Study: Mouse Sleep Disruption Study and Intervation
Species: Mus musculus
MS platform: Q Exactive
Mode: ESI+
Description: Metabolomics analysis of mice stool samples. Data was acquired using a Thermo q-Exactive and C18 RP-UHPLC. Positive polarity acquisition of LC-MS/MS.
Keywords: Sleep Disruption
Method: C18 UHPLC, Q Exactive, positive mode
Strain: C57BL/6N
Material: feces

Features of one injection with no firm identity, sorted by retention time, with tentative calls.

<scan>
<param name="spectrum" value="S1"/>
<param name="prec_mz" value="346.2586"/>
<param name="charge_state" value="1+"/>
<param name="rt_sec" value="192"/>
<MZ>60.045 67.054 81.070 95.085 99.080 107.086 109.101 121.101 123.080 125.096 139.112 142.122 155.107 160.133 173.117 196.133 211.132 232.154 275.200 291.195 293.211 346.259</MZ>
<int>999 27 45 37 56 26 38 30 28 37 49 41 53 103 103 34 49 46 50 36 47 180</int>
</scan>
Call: Ion formula probably C18H36NO5+. This scan alone may not settle the call.
Peaks: 346.259 = C18H36NO5+ (precursor); 293.211 = C18H29O3+ (loss of 2 H2O + NH3); 275.200 = C18H27O2+ (loss of H9NO3); 232.154 = C11H22NO4+ (loss of C7H14O); 173.117 = C9H17O3+ (loss of C9H19NO2); 160.133 = C8H18NO2+ (loss of C10H18O3); 155.107 = C9H15O2+ (loss of C9H21NO3); 142.122 = C8H16NO+; 139.112 = C9H15O+; 99.080 = C6H11O+; 81.070 = C6H9+; 60.045 = C2H6NO+

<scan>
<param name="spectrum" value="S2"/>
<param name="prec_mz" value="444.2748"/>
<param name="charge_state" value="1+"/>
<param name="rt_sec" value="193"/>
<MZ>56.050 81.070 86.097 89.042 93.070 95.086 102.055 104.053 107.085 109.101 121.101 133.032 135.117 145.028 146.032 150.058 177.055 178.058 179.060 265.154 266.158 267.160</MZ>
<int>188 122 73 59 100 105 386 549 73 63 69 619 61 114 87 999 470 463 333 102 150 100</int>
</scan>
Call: Fragments with one fitting formula: 135.117 C10H15+, 121.101 C9H13+, 109.101 C8H13+, 107.085 C8H11+, 102.055 C4H8NO2+, 95.086 C7H11+, 93.070 C7H9+, 86.097 C5H12N+, 81.070 C6H9+, 56.050 C3H6N+.

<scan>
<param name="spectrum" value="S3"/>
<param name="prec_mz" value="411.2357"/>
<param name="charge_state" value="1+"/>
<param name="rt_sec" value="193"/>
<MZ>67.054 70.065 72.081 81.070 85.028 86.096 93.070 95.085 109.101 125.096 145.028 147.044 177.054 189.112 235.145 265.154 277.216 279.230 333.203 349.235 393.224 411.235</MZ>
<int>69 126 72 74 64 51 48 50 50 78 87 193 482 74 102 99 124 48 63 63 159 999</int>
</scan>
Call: Losses from the precursor: H2O to 393.224. Fragments with one fitting formula: 109.101 C8H13+, 95.085 C7H11+, 93.070 C7H9+, 86.096 C5H12N+, 85.028 C4H5O2+, 81.070 C6H9+, 72.081 C4H10N+, 70.065 C4H8N+, 67.054 C5H7+. Often a marker: 70.065 (proline immonium); isomers are possible.

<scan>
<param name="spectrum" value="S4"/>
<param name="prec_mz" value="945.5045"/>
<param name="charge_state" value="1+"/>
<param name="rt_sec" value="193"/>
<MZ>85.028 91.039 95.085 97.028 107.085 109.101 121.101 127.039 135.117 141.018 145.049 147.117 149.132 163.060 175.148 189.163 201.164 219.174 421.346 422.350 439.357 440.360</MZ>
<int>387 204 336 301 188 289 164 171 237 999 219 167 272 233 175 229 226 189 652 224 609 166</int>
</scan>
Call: C47H77O19+; most likely C47H76O19 as [M+H]+. No structure assigned.
Peaks: 439.357 = C30H47O2+; 421.346 = C30H45O+; 219.174 = C15H23O+; 201.164 = C15H21+; 189.163 = C14H21+; 175.148 = C13H19+; 163.060 = C6H11O5+; 149.132 = C11H17+; 147.117 = C11H15+; 145.049 = C6H9O4+; 141.018 = C6H5O4+; 135.117 = C10H15+; 127.039 = C6H7O3+; 121.101 = C9H13+; 109.101 = C8H13+; 107.085 = C8H11+; 97.028 = C5H5O2+; 95.085 = C7H11+; 91.039 = C3H7O3+; 85.028 = C4H5O2+
Possible structures for C47H76O19 [M+H]+ (probability): Kudzusaponin SA2, CC1(C)CC2C3=CCC4C5(C)CCC(OC6OC(C(=O)O)C(O)C(O)C6OC6OC(CO)C(O)C(O)C6O)C(C)(CO)C5CCC4(C)C3(C)CCC2(C)C(OC2OCC(O)C(O)C2O)C1O: 0.15; other: 0.85

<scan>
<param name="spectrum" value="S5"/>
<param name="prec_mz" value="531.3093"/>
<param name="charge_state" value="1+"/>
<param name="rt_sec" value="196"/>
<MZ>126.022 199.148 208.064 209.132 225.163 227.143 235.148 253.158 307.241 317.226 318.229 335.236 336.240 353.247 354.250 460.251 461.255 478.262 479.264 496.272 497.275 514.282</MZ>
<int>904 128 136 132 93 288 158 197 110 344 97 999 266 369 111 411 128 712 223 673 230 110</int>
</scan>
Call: Ion formula probably C26H47N2O7S+. Likely class: Steroids and steroid derivatives.
Peaks: 514.282 = C26H44NO7S+ (loss of NH3); 496.272 = C26H42NO6S+ (loss of H2O + NH3); 478.262 = C26H40NO5S+ (loss of 2 H2O + NH3); 460.251 = C26H38NO4S+ (loss of H9NO3); 227.143 = C16H19O+; 225.163 = C17H21+; 208.064 = C7H14NO4S+; 199.148 = C15H19+; 126.022 = C2H8NO3S+
Possible structures for C26H43NO7S [M+NH4]+ (probability): CC(CCC(=O)NCCS(=O)(=O)O)C1CCC2C3C(=O)C(O)C4CC(O)CCC4(C)C3CCC12C (in silico): 0.14; other: 0.86

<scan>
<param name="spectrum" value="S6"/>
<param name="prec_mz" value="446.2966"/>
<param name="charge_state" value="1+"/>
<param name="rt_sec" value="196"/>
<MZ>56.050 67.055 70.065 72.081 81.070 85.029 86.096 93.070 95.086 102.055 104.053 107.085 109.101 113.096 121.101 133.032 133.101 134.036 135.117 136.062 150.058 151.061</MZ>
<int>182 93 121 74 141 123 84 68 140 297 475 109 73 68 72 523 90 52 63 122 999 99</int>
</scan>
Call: Fragments with one fitting formula: 135.117 C10H15+, 133.101 C10H13+, 121.101 C9H13+, 109.101 C8H13+, 107.085 C8H11+, 102.055 C4H8NO2+, 95.086 C7H11+, 93.070 C7H9+, 86.096 C5H12N+, 85.029 C4H5O2+, 81.070 C6H9+, 72.081 C4H10N+, 70.065 C4H8N+, 67.055 C5H7+, 56.050 C3H6N+.

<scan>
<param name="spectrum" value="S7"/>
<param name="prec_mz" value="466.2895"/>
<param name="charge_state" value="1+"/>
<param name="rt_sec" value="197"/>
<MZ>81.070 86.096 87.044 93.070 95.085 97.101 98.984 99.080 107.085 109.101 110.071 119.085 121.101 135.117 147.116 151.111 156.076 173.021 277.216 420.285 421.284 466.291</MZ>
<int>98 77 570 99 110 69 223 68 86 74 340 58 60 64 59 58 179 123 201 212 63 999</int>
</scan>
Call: Losses from the precursor: CH2O2 to 420.285. Fragments with one fitting formula: 156.076 C6H10N3O2+, 147.116 C11H15+, 135.117 C10H15+, 121.101 C9H13+, 119.085 C9H11+, 110.071 C5H8N3+, 109.101 C8H13+, 107.085 C8H11+, 97.101 C7H13+, 95.085 C7H11+, 93.070 C7H9+, 87.044 C4H7O2+, 86.096 C5H12N+, 81.070 C6H9+. Often a marker: 110.071 (histidine immonium); isomers are possible.

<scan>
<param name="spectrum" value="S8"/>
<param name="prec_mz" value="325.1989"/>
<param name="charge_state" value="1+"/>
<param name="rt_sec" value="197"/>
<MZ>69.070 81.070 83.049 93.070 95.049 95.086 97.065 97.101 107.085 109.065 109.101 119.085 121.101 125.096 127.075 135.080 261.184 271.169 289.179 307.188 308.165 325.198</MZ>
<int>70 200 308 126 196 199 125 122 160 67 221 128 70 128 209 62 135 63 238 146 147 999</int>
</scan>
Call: Losses from the precursor: H2O to 307.188, 2 H2O to 289.179, CH2O2 + H2O to 261.184. Fragments with one fitting formula: 121.101 C9H13+, 119.085 C9H11+, 109.101 C8H13+, 109.065 C7H9O+, 107.085 C8H11+, 97.101 C7H13+, 95.086 C7H11+, 95.049 C6H7O+, 93.070 C7H9+, 83.049 C5H7O+, 81.070 C6H9+, 69.070 C5H9+.

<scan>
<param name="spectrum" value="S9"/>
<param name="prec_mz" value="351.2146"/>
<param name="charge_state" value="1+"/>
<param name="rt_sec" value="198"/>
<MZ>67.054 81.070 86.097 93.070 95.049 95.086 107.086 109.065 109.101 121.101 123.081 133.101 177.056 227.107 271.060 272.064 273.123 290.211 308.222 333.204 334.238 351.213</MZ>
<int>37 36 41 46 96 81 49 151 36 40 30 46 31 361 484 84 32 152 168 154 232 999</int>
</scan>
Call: Losses from the precursor: H2O to 333.204. Fragments with one fitting formula: 133.101 C10H13+, 123.081 C8H11O+, 121.101 C9H13+, 109.101 C8H13+, 107.086 C8H11+, 95.086 C7H11+, 95.049 C6H7O+, 93.070 C7H9+, 86.097 C5H12N+, 81.070 C6H9+, 67.054 C5H7+.

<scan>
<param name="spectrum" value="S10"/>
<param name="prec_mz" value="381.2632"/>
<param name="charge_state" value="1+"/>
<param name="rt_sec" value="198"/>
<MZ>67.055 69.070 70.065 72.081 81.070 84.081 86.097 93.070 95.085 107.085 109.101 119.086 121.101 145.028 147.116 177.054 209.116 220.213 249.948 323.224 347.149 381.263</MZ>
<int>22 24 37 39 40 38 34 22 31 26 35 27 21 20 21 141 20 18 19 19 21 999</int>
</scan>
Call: Fragments with one fitting formula: 147.116 C11H15+, 121.101 C9H13+, 119.086 C9H11+, 109.101 C8H13+, 107.085 C8H11+, 95.085 C7H11+, 93.070 C7H9+, 86.097 C5H12N+, 84.081 C5H10N+, 81.070 C6H9+, 72.081 C4H10N+, 70.065 C4H8N+, 69.070 C5H9+, 67.055 C5H7+. Often a marker: 86.097 (leucine or isoleucine immonium), 84.081 (lysine or pipecolate immonium), 70.065 (proline immonium); isomers are possible.

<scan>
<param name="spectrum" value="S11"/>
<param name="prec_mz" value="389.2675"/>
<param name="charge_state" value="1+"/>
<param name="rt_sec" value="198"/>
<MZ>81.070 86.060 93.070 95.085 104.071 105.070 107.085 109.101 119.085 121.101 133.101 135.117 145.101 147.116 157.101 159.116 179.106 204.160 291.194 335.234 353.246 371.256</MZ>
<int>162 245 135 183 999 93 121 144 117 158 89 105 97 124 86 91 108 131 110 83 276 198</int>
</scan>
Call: The ion is C24H37O4+. Likely class: Steroids and steroid derivatives.
Peaks: 371.256 = C24H35O3+ (loss of H2O); 353.246 = C24H33O2+ (loss of 2 H2O); 291.194 = C18H27O3+ (loss of C6H10O); 179.106 = C11H15O2+; 159.116 = C12H15+; 157.101 = C12H13+; 147.116 = C11H15+; 145.101 = C11H13+; 135.117 = C10H15+; 133.101 = C10H13+; 121.101 = C9H13+; 119.085 = C9H11+; 109.101 = C8H13+; 107.085 = C8H11+; 105.070 = C8H9+; 95.085 = C7H11+; 93.070 = C7H9+; 81.070 = C6H9+

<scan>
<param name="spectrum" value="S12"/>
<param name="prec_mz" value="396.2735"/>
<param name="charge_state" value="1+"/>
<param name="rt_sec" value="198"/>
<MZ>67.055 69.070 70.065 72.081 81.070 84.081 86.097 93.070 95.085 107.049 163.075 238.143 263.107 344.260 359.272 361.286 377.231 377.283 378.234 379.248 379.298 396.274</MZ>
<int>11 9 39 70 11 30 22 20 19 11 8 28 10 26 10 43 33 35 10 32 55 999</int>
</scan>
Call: Ion formula probably C22H38NO5+.
Peaks: 396.274 = C22H38NO5+ (precursor); 379.248 = C22H35O5+ (loss of NH3); 238.143 = C13H20NO3+ (loss of C9H18O2); 163.075 = C10H11O2+; 107.049 = C7H7O+; 95.085 = C7H11+; 93.070 = C7H9+; 81.070 = C6H9+; 69.070 = C5H9+; 67.055 = C5H7+

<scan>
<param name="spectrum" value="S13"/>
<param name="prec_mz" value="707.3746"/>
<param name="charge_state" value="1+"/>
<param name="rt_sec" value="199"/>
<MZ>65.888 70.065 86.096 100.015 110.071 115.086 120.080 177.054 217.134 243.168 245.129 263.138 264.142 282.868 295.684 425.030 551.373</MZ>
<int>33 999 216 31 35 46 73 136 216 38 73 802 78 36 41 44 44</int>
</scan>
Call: Fragments with one fitting formula: 120.080 C8H10N+, 86.096 C5H12N+, 70.065 C4H8N+. Often a marker: 86.096 (leucine or isoleucine immonium), 70.065 (proline immonium); isomers are possible.

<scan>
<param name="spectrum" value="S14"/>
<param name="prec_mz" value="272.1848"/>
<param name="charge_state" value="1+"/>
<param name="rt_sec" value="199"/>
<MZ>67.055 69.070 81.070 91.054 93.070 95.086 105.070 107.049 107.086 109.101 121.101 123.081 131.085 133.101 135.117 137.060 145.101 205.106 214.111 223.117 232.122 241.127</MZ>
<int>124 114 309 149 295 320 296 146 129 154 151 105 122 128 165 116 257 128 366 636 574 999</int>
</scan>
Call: C14H26NO4+; most likely C14H22O4 as [M+NH4]+. No structure assigned.
Peaks: 145.101 = C11H13+ (loss of C3H13NO4); 137.060 = C8H9O2+ (loss of C6H17NO2); 135.117 = C10H15+ (loss of C4H11NO4); 133.101 = C10H13+ (loss of C4H13NO4); 131.085 = C10H11+ (loss of C4H15NO4); 123.081 = C8H11O+ (loss of C6H15NO3); 121.101 = C9H13+ (loss of C5H13NO4); 109.101 = C8H13+ (loss of C6H13NO4); 107.086 = C8H11+ (loss of C6H15NO4); 107.049 = C7H7O+ (loss of C7H19NO3); 105.070 = C8H9+ (loss of C6H17NO4); 95.086 = C7H11+ (loss of C7H15NO4); 93.070 = C7H9+ (loss of C7H17NO4); 91.054 = C7H7+ (loss of C7H19NO4); 81.070 = C6H9+ (loss of C8H17NO4); 69.070 = C5H9+; 67.055 = C5H7+

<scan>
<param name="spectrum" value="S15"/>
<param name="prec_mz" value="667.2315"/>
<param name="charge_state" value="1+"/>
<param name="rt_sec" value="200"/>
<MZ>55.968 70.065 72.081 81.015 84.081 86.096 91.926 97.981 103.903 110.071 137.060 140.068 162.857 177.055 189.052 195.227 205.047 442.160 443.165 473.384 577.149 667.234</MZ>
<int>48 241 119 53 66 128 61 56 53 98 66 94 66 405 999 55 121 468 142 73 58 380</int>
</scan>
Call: Fragments with one fitting formula: 137.060 C8H9O2+, 110.071 C5H8N3+, 86.096 C5H12N+, 84.081 C5H10N+, 72.081 C4H10N+, 70.065 C4H8N+. Often a marker: 70.065 (proline immonium); isomers are possible.

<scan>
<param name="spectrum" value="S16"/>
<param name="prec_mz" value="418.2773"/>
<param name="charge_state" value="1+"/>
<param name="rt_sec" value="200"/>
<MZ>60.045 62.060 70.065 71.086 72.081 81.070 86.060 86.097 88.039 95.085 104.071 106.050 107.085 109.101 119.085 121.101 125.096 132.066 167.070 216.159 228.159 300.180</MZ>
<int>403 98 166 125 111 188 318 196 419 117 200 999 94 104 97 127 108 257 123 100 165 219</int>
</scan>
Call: Ion formula probably C21H40NO7+. This scan alone may not settle the call.
Peaks: 300.180 = C15H26NO5+ (loss of C6H14O2); 228.159 = C12H22NO3+ (loss of C9H18O4); 216.159 = C11H22NO3+; 167.070 = C9H11O3+; 132.066 = C5H10NO3+; 125.096 = C8H13O+; 121.101 = C9H13+; 119.085 = C9H11+; 109.101 = C8H13+; 107.085 = C8H11+; 106.050 = C3H8NO3+; 104.071 = C4H10NO2+; 95.085 = C7H11+; 88.039 = C3H6NO2+; 86.097 = C5H12N+; 86.060 = C4H8NO+; 81.070 = C6H9+; 72.081 = C4H10N+; 71.086 = C5H11+; 70.065 = C4H8N+; 62.060 = C2H8NO+; 60.045 = C2H6NO+

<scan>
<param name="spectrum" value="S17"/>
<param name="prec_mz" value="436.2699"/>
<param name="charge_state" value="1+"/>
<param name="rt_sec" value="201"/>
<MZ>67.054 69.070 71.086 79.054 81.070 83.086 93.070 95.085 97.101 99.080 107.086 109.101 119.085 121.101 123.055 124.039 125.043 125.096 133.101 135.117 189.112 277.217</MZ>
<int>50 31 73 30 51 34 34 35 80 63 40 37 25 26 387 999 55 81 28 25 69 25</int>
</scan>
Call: Fragments with one fitting formula: 97.101 C7H13+, 81.070 C6H9+, 71.086 C5H11+, 67.054 C5H7+.

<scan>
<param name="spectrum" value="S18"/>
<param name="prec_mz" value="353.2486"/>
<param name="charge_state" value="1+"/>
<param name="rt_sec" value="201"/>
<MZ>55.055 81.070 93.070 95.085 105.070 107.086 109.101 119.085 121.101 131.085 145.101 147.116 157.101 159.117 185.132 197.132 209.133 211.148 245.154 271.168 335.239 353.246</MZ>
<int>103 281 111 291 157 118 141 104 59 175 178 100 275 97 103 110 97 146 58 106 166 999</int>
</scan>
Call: Losses from the precursor: H2O to 335.239. Fragments with one fitting formula: 159.117 C12H15+, 157.101 C12H13+, 147.116 C11H15+, 145.101 C11H13+, 131.085 C10H11+, 121.101 C9H13+, 119.085 C9H11+, 109.101 C8H13+, 107.086 C8H11+, 105.070 C8H9+, 95.085 C7H11+, 93.070 C7H9+, 81.070 C6H9+, 55.055 C4H7+.

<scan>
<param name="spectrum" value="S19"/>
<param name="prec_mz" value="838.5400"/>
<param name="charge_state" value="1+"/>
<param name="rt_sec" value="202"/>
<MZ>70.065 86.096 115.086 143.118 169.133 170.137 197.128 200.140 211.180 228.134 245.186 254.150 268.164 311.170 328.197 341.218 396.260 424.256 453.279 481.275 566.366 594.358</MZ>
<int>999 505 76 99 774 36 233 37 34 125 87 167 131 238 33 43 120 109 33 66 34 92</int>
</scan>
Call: Fragments with one fitting formula: 143.118 C7H15N2O+, 115.086 C5H11N2O+, 86.096 C5H12N+, 70.065 C4H8N+. Often a marker: 86.096 (leucine or isoleucine immonium), 70.065 (proline immonium); isomers are possible.

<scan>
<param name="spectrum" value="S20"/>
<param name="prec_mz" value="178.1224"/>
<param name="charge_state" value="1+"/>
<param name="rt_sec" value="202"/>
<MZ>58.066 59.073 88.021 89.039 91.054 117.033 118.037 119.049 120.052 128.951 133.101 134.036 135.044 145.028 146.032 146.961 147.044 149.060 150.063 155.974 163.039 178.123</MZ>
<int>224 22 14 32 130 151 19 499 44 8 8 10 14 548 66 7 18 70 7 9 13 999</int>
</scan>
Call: C11H16NO+; most likely C11H16NO as [M]+. No structure assigned.
Peaks: 178.123 = C11H16NO+ (precursor); 119.049 = C8H7O+ (loss of C3H9N); 91.054 = C7H7+ (loss of C4H9NO); 89.039 = C7H5+ (loss of C4H11NO); 58.066 = C3H8N+ (loss of C8H8O)
Possible structures for C11H16NO [M]+ (probability): (3-formylphenyl)methyl-trimethylazanium, C[N+](C)(C)Cc1cccc(C=O)c1: 0.22; trimethyl(phenacyl)azanium, C[N+](C)(C)CC(=O)c1ccccc1: 0.17; (2-formylphenyl)methyl-trimethylazanium, C[N+](C)(C)Cc1ccccc1C=O: 0.10; (4-formylphenyl)methyl-trimethylazanium, C[N+](C)(C)Cc1ccc(C=O)cc1: 0.04; other: 0.47

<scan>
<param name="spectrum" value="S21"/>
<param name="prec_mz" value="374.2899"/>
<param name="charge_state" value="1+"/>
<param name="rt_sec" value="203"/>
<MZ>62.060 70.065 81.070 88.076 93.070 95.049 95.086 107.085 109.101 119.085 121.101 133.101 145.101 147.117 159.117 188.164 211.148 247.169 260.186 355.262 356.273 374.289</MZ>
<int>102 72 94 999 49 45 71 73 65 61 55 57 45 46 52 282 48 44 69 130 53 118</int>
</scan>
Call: C20H40NO5+; most likely C20H39NO5 as [M+H]+. No structure assigned. This scan alone may not settle the call.
Peaks: 374.289 = C20H40NO5+ (precursor); 260.186 = C13H26NO4+ (loss of C7H14O); 188.164 = C10H22NO2+ (loss of C10H18O3); 159.117 = C12H15+; 147.117 = C11H15+; 145.101 = C11H13+; 133.101 = C10H13+; 121.101 = C9H13+; 119.085 = C9H11+; 109.101 = C8H13+; 107.085 = C8H11+; 95.086 = C7H11+; 95.049 = C6H7O+; 93.070 = C7H9+; 88.076 = C4H10NO+; 81.070 = C6H9+; 70.065 = C4H8N+; 62.060 = C2H8NO+

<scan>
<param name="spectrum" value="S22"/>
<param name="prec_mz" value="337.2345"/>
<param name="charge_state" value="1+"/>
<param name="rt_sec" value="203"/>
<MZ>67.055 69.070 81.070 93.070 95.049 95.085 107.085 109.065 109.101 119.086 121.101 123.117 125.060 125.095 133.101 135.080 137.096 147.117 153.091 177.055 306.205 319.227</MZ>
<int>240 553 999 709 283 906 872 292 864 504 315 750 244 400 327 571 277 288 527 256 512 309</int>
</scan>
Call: Candidate ion formulas, none certain: C18H34NaO4+ (score 0.12, explains 91%). Fragments with one fitting formula: 137.096 C9H13O+, 133.101 C10H13+, 125.060 C7H9O2+, 123.117 C9H15+, 121.101 C9H13+, 119.086 C9H11+, 109.101 C8H13+, 107.085 C8H11+, 95.085 C7H11+, 93.070 C7H9+, 81.070 C6H9+, 69.070 C5H9+, 67.055 C5H7+.
